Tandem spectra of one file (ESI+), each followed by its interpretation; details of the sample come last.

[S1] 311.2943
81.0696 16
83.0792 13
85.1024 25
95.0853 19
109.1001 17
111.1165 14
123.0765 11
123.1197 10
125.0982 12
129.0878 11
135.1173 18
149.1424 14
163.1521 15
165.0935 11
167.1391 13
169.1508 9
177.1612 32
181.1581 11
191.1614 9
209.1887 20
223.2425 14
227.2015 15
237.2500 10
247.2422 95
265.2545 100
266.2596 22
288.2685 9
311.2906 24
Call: Ion formula C20H39O2+; adduct and structure open. Observed at 6.9 min.

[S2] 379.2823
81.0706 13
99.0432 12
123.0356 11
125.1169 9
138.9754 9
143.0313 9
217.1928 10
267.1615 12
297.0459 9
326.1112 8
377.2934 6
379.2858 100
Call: Tentative composition C23H39O4+. This scan alone may not settle the call. Observed at 6.9 min.

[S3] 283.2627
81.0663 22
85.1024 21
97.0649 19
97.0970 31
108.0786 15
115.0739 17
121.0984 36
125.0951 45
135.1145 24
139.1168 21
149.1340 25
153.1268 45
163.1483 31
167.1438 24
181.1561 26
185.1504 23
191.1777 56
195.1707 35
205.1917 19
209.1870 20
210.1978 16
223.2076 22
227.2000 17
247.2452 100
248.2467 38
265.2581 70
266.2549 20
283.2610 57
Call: Ion formula C18H35O2+; adduct and structure open. Some main peaks are unassigned, so the spectrum may be mixed. Observed at 7.0 min.

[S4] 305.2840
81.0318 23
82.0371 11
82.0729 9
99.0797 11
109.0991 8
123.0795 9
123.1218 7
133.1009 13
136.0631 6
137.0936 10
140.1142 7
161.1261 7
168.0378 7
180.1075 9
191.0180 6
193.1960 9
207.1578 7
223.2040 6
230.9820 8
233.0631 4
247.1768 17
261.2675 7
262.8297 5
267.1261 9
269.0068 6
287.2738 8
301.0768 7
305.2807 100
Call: Tentative composition C21H37O+. Observed at 7.0 min.

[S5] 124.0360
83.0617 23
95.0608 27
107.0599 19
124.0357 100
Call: Likely inorganic or metal-containing ion. This scan alone may not settle the call. Observed at 7.2 min.

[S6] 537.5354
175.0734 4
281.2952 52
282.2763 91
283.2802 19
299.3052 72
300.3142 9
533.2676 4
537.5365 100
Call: [M+H]+ of C34H68N2O2; a weak lead is N-[2-(hexadecanoylamino)ethyl]hexadecanamide, CCCCCCCCCCCCCCCC(=O)NCCNC(=O)CCCCCCCCCCCCCCC or something close to it. Class: Fatty Acyls. Observed at 7.5 min.
Assigned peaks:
  281.2952 = C18H37N2+
  282.2763 = C18H36NO+
  299.3052 = C18H39N2O+
  537.5365 = C34H69N2O2+ (precursor)
Chance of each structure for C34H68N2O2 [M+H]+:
  0.65 N-[2-(hexadecanoylamino)ethyl]hexadecanamide, CCCCCCCCCCCCCCCC(=O)NCCNC(=O)CCCCCCCCCCCCCCC
  0.35 none of these

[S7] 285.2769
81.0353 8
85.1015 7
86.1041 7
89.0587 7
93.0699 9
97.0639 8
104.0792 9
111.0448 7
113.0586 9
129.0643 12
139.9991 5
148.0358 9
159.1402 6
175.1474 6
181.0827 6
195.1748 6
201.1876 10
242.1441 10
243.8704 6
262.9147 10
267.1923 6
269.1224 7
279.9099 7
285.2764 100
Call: Tentative composition C18H37O2+. This scan alone may not settle the call. Observed at 7.5 min.

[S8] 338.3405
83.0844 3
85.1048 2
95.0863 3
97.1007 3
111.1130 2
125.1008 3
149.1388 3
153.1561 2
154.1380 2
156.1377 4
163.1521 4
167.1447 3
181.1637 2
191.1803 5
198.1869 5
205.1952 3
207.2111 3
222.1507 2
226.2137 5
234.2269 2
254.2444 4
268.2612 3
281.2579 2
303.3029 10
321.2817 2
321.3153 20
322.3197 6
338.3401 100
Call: Likely the lipid FA 22:1 amide (C22H43NO, [M+H]+). Observed at 7.8 min.

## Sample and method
Organism: Homo sapiens
Instrument: maXis
Study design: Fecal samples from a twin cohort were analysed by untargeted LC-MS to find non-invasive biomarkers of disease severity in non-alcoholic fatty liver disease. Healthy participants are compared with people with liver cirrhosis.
Sample: clinical group: healthy; method: reverse phase C18, ESI positive, maXis II; extract: methanol-water (1:1); material: feces
Data set: twin study
MassIVE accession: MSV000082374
